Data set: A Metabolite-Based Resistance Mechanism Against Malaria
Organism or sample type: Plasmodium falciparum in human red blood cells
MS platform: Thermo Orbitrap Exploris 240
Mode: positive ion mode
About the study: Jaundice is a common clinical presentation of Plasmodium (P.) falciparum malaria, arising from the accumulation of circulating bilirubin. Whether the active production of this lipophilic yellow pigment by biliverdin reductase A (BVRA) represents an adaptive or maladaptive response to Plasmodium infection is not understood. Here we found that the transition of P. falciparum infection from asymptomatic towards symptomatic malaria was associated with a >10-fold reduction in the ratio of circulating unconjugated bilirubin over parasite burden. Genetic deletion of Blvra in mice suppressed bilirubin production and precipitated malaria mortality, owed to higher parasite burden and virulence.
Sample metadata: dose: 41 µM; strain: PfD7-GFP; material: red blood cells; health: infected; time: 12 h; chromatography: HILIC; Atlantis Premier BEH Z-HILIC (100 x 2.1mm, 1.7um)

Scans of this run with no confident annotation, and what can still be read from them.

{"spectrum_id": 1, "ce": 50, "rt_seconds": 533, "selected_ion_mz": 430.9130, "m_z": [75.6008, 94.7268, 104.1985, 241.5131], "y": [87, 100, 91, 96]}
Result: Probably not a sample metabolite as such: salt cluster ion, C6H6O12Na7+. This scan alone may not settle the call.

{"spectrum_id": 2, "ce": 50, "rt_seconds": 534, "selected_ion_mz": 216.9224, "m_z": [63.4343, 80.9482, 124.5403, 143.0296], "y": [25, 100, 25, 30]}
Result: Probably not a sample metabolite as such: salt cluster ion, C2H2O4ClNa4+. This scan alone may not settle the call. The spectrum may be mixed.

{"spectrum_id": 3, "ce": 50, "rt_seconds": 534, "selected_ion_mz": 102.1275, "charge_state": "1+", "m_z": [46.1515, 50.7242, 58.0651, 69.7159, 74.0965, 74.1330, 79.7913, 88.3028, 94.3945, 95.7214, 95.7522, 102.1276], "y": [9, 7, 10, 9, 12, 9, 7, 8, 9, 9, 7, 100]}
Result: Likely formula C6H15N ([M+H]+, ion C6H16N+).

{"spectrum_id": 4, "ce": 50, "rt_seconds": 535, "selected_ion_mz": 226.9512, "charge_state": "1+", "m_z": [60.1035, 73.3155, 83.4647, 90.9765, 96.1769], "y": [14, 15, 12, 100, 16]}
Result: Likely inorganic or metal-containing ion. This scan alone may not settle the call.

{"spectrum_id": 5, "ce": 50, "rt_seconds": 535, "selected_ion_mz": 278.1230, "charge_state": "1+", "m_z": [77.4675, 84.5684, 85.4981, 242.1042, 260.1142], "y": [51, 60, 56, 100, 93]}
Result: Composition C11H20NO7+; not identified further. This scan alone may not settle the call.

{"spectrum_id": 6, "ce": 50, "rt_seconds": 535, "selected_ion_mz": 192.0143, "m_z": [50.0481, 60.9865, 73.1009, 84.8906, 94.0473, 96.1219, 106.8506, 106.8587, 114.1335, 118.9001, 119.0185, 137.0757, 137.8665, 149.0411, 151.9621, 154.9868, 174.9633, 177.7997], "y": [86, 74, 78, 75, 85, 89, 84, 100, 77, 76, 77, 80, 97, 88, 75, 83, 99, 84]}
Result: Tentative composition C4H8KN3NaO2+. Another ion of the same compound would help confirm this. Some main peaks are unassigned, so the spectrum may be mixed.

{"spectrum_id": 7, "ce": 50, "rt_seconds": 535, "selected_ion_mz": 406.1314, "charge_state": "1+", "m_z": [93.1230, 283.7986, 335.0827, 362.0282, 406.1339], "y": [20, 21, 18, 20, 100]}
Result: Composition C14H25NNaO11+; not identified further. This scan alone may not settle the call.

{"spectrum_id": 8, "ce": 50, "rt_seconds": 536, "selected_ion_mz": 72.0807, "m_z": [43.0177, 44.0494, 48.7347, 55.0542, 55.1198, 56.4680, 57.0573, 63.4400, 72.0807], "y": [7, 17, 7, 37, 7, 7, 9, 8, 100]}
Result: Likely formula C4H9N ([M+H]+, ion C4H10N+).
Assigned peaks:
  44.0494 C2H6N+ (C2H4 lost)
  55.0542 C4H7+ (NH3 lost)
  72.0807 C4H10N+ (precursor)
Ranked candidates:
  Pyrrolidine, C1CCNC1 as [M+H]+: 21%
  1-amino-2-methylpropan-2-ol, CC(C)(O)CN as [M+H-H2O]+: 5%
  none of these: 74%

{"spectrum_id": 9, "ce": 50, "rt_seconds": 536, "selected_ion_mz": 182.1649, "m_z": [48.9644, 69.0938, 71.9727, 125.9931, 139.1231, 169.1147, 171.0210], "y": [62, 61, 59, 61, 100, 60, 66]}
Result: Composition C10H20N3+; not identified further. This scan alone may not settle the call. Some main peaks are unassigned, so the spectrum may be mixed.

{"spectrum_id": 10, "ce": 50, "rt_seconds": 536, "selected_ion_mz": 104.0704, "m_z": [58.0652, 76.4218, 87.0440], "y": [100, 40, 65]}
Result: Likely formula C4H9NO2 ([M+H]+, ion C4H10NO2+). This scan alone may not settle the call.
Assigned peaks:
  58.0652 C3H8N+ (CH2O2 lost)
  87.0440 C4H7O2+ (NH3 lost)
Ranked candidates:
  gamma-Aminobutyric acid, NCCCC(=O)O as [M+H]+: 31%
  gamma-Butyrolactone, O=C1CCCO1 as [M+NH4]+: 8%
  2-hydroxy-2-methylcyclopropan-1-one, CC1(O)CC1=O as [M+NH4]+: 3%
  3-Aminobutanoic acid, CC(N)CC(=O)O as [M+H]+: 3%
  none of these: 55%

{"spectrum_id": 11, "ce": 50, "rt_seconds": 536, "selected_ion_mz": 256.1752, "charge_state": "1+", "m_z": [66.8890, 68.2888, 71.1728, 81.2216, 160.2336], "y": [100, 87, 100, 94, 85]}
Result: Composition C10H26NO6+; not identified further. Another ion of the same compound would help confirm this. Some main peaks are unassigned, so the spectrum may be mixed.

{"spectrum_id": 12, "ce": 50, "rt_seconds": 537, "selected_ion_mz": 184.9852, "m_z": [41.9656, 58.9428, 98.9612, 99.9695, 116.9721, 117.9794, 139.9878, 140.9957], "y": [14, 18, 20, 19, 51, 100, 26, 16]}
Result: Likely inorganic or metal-containing ion.

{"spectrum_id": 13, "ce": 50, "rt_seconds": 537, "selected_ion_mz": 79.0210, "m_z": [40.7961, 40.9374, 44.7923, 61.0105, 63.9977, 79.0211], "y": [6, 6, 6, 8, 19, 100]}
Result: [M+H]+ of C2H6OS; a weak lead is Dimethyl sulfoxide, C[S+](C)[O-] or something close to it.
Assigned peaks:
  61.0105 C2H5S+ (H2O lost)
  79.0211 C2H7OS+ (precursor)
Ranked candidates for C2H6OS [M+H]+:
  Dimethyl sulfoxide, C[S+](C)[O-]: 43%
  2-Mercaptoethanol, OCCS: 10%
  1-sulfanylethanol, CC(O)S: 7%
  none of these: 40%

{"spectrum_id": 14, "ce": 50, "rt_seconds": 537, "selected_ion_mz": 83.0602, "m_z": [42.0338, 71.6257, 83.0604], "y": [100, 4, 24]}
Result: Composition C4H7N2+; not identified further. This scan alone may not settle the call.
Assigned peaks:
  42.0338 C2H4N+ (C2H3N lost)
  83.0604 C4H7N2+ (precursor)

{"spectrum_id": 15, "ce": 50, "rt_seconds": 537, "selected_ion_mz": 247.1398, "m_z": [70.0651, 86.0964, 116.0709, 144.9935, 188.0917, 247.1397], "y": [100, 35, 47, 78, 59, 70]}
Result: Tentative composition C9H19N4O4+. This scan alone may not settle the call. The spectrum may be mixed.
Assigned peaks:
  70.0651 C4H8N+
  86.0964 C5H12N+
  116.0709 C5H10NO2+
  188.0917 C8H14NO4+ (CH5N3 lost)
  247.1397 C9H19N4O4+ (precursor)

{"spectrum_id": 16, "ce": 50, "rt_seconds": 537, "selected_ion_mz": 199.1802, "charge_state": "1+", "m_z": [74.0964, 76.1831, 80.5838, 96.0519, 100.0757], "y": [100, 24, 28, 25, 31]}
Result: Likely formula C11H22N2O ([M+H]+, ion C11H23N2O+). Class: Organic carbonic acids and derivatives.
Assigned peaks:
  74.0964 C4H12N+
  100.0757 C5H10NO+ (C6H13N lost)
Ranked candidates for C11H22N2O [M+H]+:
  3-cyclohexyl-1,1-diethylurea, CCN(CC)C(=O)NC1CCCCC1: 39%
  none of these: 61%

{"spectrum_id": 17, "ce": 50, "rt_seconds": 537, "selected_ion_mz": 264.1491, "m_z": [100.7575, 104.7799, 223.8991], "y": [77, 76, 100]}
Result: Composition C8H19N6O4+; not identified further. The selected precursor is its M+1 isotope peak.

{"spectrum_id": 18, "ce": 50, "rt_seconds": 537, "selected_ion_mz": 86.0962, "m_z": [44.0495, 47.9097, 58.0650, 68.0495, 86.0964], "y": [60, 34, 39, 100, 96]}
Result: Likely formula C5H11N ([M+H]+, ion C5H12N+). The spectrum may be mixed.

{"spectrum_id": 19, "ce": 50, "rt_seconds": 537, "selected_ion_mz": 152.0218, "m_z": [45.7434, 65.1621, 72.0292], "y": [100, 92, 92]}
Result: Composition C4H7KN3O+; not identified further. Another ion of the same compound would help confirm this. Some main peaks are unassigned, so the spectrum may be mixed.

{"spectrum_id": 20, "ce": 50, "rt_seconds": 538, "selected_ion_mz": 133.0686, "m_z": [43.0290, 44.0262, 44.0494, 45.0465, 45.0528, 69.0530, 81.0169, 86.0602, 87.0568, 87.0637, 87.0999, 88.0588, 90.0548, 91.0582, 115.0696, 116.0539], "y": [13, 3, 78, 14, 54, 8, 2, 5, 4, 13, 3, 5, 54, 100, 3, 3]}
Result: Composition C5H10NO3+; not identified further. The selected precursor is its M+1 isotope peak. The spectrum may be mixed.

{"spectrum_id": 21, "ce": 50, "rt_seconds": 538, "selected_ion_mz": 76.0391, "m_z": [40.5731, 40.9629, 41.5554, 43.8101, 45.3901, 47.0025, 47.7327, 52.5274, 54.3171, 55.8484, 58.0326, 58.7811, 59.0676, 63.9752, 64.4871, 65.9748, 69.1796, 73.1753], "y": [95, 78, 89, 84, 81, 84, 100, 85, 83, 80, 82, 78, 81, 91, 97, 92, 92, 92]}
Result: Tentative composition C2H6NO2+. Some main peaks are unassigned, so the spectrum may be mixed.

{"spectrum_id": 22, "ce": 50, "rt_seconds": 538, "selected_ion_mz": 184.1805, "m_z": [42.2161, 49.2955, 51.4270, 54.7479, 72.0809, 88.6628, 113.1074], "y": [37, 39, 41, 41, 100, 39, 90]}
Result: Composition C10H22N3+; not identified further. Some main peaks are unassigned, so the spectrum may be mixed.

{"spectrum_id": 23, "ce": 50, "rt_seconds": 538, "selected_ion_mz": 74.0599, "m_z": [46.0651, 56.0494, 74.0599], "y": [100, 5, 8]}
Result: Tentatively Dimethylformamide, CN(C)C=O (C3H7NO, [M+H]+). The spectrum may be mixed.
Assigned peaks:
  46.0651 C2H8N+ (CO lost)
  56.0494 C3H6N+ (H2O lost)
  74.0599 C3H8NO+ (precursor)
Ranked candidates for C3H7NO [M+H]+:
  Dimethylformamide, CN(C)C=O: 53%
  N-Methylacetamide, CNC(C)=O: 13%
  Aminoacetone, CC(=O)CN: 4%
  Propanamide, CCC(N)=O: 3%
  none of these: 27%

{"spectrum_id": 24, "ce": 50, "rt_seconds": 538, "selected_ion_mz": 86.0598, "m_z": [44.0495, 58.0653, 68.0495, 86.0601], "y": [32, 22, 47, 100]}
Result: Likely formula C4H7NO ([M+H]+, ion C4H8NO+). The spectrum may be mixed.
Assigned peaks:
  44.0495 C2H6N+ (C2H2O lost)
  58.0653 C3H8N+ (CO lost)
  68.0495 C4H6N+ (H2O lost)
  86.0601 C4H8NO+ (precursor)

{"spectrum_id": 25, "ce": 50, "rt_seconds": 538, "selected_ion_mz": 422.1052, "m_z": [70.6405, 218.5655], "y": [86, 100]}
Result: Tentative composition C14H25KNO11+. Another ion of the same compound would help confirm this. Some main peaks are unassigned, so the spectrum may be mixed.
